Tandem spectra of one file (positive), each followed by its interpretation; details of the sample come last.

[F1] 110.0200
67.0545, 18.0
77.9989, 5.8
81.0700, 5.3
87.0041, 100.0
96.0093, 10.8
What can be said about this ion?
No formula scored well. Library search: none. Observed at 6.0 min.

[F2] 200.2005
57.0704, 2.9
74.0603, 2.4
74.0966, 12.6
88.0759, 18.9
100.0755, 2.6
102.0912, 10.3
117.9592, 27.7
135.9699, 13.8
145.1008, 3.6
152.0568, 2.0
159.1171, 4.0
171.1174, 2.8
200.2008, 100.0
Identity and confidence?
Likely formula C12H25NO ([M+H]+, ion C12H26NO+). Observed at 6.0 min.

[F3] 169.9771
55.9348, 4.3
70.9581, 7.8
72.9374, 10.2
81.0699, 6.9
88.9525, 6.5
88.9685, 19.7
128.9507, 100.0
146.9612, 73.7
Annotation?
Likely inorganic or metal-containing ion. Estimated probability 0.80. Observed at 6.0 min.

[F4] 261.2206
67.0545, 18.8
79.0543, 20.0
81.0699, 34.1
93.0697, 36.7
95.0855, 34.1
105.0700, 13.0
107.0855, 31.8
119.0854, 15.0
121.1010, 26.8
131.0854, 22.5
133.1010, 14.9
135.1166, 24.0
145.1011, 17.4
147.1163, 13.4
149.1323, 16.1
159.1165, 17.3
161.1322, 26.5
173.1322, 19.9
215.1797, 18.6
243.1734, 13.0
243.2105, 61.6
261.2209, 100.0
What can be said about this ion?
A weak lead: FA 18:3, C18H30O2, [M+H-H2O]+. Estimated probability 0.53. Observed at 6.1 min.
Peak assignments: 67.0545: C5H7+ (C13H22O lost); 79.0543: C6H7+ (C12H22O lost); 81.0699: C6H9+ (C12H20O lost); 93.0697: C7H9+ (C11H20O lost); 95.0855: C7H11+ (C11H18O lost); 105.0700: C8H9+ (C10H20O lost); 107.0855: C8H11+ (C10H18O lost); 119.0854: C9H11+ (C9H18O lost); 121.1010: C9H13+ (C9H16O lost); 131.0854: C10H11+ (C8H18O lost); 133.1010: C10H13+ (C8H16O lost); 135.1166: C10H15+ (C8H14O lost); 145.1011: C11H13+ (C7H16O lost); 147.1163: C11H15+ (C7H14O lost); 149.1323: C11H17+ (C7H12O lost); 159.1165: C12H15+ (C6H14O lost); 161.1322: C12H17+ (C6H12O lost); 173.1322: C13H17+ (C5H12O lost); 215.1797: C16H23+ (C2H6O lost); 243.2105: C18H27+ (H2O lost); 261.2209: C18H29O+ (precursor)

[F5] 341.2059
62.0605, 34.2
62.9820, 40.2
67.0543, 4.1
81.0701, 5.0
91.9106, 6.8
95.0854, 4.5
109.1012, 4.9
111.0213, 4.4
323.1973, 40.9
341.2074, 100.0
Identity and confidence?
Best ion formula, uncertain: C17H29N2O5+. The call may need more than this one scan. Estimated probability 0.55. Observed at 6.1 min.
Peak assignments: 62.0605: C2H8NO+; 67.0543: C5H7+; 81.0701: C6H9+; 95.0854: C7H11+; 109.1012: C8H13+; 323.1973: C17H27N2O4+ (H2O lost); 341.2074: C17H29N2O5+ (precursor)

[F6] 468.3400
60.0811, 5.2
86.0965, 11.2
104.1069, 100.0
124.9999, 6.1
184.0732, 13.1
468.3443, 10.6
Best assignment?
Fragments with one fitting formula: 104.1069 C5H14NO+, 86.0965 C5H12N+, 60.0811 C3H10N+. No formula scored well. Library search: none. Observed at 6.1 min.

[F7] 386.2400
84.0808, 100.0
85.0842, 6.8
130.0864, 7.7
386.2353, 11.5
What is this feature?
Fragments with one fitting formula: 130.0864 C6H12NO2+, 84.0808 C5H10N+. No formula scored well. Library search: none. Observed at 6.1 min.

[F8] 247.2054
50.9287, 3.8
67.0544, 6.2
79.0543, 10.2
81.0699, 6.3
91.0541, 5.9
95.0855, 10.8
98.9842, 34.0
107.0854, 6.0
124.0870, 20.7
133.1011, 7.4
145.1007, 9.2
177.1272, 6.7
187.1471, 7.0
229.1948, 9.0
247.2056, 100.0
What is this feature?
Best ion formula, uncertain: C17H27O+. Estimated probability 0.77. Observed at 6.1 min.
Peak assignments: 67.0544: C5H7+ (C12H20O lost); 79.0543: C6H7+ (C11H20O lost); 81.0699: C6H9+ (C11H18O lost); 91.0541: C7H7+ (C10H20O lost); 95.0855: C7H11+ (C10H16O lost); 107.0854: C8H11+ (C9H16O lost); 133.1011: C10H13+ (C7H14O lost); 145.1007: C11H13+ (C6H14O lost); 177.1272: C12H17O+ (C5H10 lost); 187.1471: C14H19+ (C3H8O lost); 229.1948: C17H25+ (H2O lost); 247.2056: C17H27O+ (precursor)
Structure candidates for C17H26O [M+H]+, most likely first: 7% C1=C2C3CCCCC3OC3(CCCC3)C2CCC1; 4% O=C1CCC2CCC3C4CCCCC4CCC3C12; 89% none of these

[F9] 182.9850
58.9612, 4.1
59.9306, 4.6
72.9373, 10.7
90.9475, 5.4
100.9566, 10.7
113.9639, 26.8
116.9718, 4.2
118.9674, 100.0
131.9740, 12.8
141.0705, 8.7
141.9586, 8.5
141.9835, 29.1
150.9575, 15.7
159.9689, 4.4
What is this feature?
Likely inorganic or metal-containing ion. Estimated probability 0.80. Observed at 6.1 min.

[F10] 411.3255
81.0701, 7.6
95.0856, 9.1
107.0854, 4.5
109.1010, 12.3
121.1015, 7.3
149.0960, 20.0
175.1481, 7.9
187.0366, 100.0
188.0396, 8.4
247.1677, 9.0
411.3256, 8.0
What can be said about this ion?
Ion formula C28H43O2+; adduct and structure open. This scan alone may not settle the call. Much of the strong signal is not assigned to this ion. Observed at 6.1 min.

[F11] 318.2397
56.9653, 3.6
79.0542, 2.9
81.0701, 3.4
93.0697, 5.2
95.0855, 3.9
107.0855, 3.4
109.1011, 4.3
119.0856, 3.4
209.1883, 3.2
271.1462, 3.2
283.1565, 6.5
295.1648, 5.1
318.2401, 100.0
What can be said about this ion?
Ion formula C18H33NNaO2+; adduct and structure open. Another ion of the same compound would help confirm this. Estimated probability 0.97. Observed at 6.2 min.
Peak assignments: 79.0542: C6H7+; 81.0701: C6H9+; 93.0697: C7H9+; 95.0855: C7H11+; 107.0855: C8H11+; 109.1011: C8H13+; 119.0856: C9H11+ (C9H22NNaO2 lost); 209.1883: C12H26NaO+ (C6H7NO lost); 318.2401: C18H33NNaO2+ (precursor)

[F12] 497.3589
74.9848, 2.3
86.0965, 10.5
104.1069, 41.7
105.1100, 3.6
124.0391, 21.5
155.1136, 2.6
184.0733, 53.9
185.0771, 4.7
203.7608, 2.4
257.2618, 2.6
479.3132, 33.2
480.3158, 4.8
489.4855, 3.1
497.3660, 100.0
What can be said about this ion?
Fragments with one fitting formula: 124.0391 C6H6NO2+, 104.1069 C5H14NO+, 86.0965 C5H12N+. No formula scored well. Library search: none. Observed at 6.2 min.

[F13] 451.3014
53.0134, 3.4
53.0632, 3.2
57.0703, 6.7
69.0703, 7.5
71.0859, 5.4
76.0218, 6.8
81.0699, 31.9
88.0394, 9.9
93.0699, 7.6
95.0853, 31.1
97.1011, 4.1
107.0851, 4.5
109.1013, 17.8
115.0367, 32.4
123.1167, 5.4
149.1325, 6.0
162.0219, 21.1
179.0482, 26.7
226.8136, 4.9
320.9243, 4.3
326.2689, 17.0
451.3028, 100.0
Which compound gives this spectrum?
Fragments with one fitting formula: 149.1325 C11H17+, 123.1167 C9H15+, 109.1013 C8H13+, 107.0851 C8H11+, 97.1011 C7H13+, 95.0853 C7H11+, 93.0699 C7H9+, 88.0394 C3H6NO2+, 81.0699 C6H9+, 71.0859 C5H11+, 69.0703 C5H9+, 57.0703 C4H9+, 53.0134 C2HN2+. No formula scored well. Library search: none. Observed at 6.2 min.

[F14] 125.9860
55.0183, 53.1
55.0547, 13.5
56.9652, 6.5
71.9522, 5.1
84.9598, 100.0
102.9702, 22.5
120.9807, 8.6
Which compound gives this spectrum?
Likely inorganic or metal-containing ion. Estimated probability 0.80. Observed at 6.2 min.

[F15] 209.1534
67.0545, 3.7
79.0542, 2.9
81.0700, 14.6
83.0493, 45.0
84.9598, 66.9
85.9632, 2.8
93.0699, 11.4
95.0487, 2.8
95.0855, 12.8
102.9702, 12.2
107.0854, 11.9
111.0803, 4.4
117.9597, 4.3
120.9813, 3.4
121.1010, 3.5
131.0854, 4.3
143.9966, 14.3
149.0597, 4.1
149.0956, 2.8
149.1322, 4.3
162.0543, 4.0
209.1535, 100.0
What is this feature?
Ion formula C13H21O2+; adduct and structure open. Estimated probability 0.96. Observed at 6.2 min.
Peak assignments: 67.0545: C5H7+ (C8H14O2 lost); 79.0542: C6H7+ (C7H14O2 lost); 81.0700: C6H9+ (C7H12O2 lost); 83.0493: C5H7O+ (C8H14O lost); 93.0699: C7H9+ (C6H12O2 lost); 95.0487: C6H7O+ (C7H14O lost); 95.0855: C7H11+ (C6H10O2 lost); 107.0854: C8H11+ (C5H10O2 lost); 111.0803: C7H11O+ (C6H10O lost); 121.1010: C9H13+ (C4H8O2 lost); 131.0854: C10H11+ (C3H10O2 lost); 149.0956: C10H13O+ (C3H8O lost); 149.1322: C11H17+ (C2H4O2 lost); 209.1535: C13H21O2+ (precursor)
Structure candidates for C13H20O2 [M+H]+, most likely first: 46% CC(=O)C=CC12OC1(C)CCCC2(C)C; 54% none of these

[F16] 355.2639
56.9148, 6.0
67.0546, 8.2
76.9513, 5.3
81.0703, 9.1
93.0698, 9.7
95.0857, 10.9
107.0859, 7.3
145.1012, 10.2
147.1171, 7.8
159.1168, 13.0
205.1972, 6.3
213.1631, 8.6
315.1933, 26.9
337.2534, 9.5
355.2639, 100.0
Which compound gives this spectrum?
Likely formula C24H38O4 ([M+H-2H2O]+, ion C24H35O2+). This scan alone may not settle the call. Estimated probability 0.73. Observed at 6.3 min.
Peak assignments: 67.0546: C5H7+; 81.0703: C6H9+; 93.0698: C7H9+; 95.0857: C7H11+; 107.0859: C8H11+; 145.1012: C11H13+; 147.1171: C11H15+; 159.1168: C12H15+ (C12H20O2 lost); 213.1631: C16H21+ (C8H14O2 lost); 337.2534: C24H33O+ (H2O lost); 355.2639: C24H35O2+ (precursor)

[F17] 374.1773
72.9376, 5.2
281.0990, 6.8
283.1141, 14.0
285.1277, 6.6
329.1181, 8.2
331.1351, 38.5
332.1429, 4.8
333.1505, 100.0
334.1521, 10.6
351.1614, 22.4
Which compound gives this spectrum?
Likely metal adduct ion. Estimated probability 0.58. Observed at 6.3 min.

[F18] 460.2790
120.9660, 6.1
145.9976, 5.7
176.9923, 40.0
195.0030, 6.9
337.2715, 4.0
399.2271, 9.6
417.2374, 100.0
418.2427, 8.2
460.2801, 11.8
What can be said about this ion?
A weak lead: LPE O-16:1, C21H44NO6P, [M+Na]+. Estimated probability 0.54. Observed at 6.4 min.
Peak assignments: 145.9976: C2H6NNaO3P+; 176.9923: C3H7NaO5P+; 195.0030: C3H9NaO6P+; 337.2715: C19H38NaO3+ (C2H6NO3P lost); 399.2271: C19H37NaO5P+ (C2H7NO lost); 417.2374: C19H39NaO6P+ (C2H5N lost); 460.2801: C21H44NNaO6P+ (precursor)

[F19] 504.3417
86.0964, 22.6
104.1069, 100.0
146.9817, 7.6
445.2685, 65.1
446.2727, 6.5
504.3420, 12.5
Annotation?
A weak lead: LPC O-16:0, C24H52NO6P, [M+Na]+. Estimated probability 0.64. Observed at 6.4 min.
Peak assignments: 86.0964: C5H12N+; 104.1069: C5H14NO+; 146.9817: C2H5NaO4P+; 445.2685: C21H43NaO6P+ (C3H9N lost); 504.3420: C24H52NNaO6P+ (precursor)

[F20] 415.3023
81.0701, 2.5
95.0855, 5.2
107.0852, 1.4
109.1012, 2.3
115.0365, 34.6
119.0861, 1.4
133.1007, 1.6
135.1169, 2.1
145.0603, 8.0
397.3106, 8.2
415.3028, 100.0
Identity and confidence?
Fragments with one fitting formula: 145.0603 C5H9N2O3+, 135.1169 C10H15+, 109.1012 C8H13+, 95.0855 C7H11+, 81.0701 C6H9+. Ranked ion formulas (unconfirmed): C19H39N6O4+ 0.17. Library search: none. Observed at 6.4 min.

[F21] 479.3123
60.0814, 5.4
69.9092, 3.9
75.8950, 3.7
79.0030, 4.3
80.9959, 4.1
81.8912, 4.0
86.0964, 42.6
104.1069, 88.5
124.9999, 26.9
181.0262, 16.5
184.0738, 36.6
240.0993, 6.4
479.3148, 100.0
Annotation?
Fragments with one fitting formula: 104.1069 C5H14NO+, 86.0964 C5H12N+, 60.0814 C3H10N+. No formula scored well. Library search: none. Observed at 6.4 min.

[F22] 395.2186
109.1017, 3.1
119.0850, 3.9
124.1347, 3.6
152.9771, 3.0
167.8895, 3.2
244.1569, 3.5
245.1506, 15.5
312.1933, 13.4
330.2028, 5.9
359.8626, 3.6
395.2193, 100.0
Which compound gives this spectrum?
Best ion formula, uncertain: C23H32NaO4+. This scan alone may not settle the call. Observed at 6.4 min.

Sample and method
Organism: Homo sapiens
Acquired on: Q Exactive
Preparation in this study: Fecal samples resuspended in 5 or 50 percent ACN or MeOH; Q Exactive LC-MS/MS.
Material: feces
Extract: 5% acetonitrile
Study: Fecal characterization test dataset
